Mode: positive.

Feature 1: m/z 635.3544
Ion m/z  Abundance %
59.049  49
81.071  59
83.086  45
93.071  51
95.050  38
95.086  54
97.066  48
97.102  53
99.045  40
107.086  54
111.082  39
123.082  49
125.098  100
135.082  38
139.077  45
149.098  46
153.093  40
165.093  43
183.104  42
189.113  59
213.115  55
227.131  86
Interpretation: By mass alone: 107.086 C8H11+, 95.086 C7H11+, 81.071 C6H9+. tR 4.0 min.

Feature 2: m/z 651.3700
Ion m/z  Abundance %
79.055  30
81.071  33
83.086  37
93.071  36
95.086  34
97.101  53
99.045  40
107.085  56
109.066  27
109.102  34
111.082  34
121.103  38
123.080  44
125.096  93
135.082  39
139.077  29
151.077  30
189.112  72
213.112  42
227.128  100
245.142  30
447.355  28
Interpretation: Tentative composition C33H56NaO11+. This scan alone may not settle the call. tR 4.1 min.

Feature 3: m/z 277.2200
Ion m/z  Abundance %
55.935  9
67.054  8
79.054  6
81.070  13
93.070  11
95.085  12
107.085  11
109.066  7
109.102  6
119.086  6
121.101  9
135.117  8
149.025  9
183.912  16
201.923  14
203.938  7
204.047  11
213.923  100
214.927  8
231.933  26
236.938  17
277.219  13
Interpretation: By mass alone: 67.054 C5H7+. tR 4.2 min.

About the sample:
Organism or sample type: Homo sapiens
Instrument: Q Exactive
Preparation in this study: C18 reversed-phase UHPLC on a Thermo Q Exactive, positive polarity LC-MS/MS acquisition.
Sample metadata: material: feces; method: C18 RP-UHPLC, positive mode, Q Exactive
Study: ONR HumanStudy
Tags: Sleep
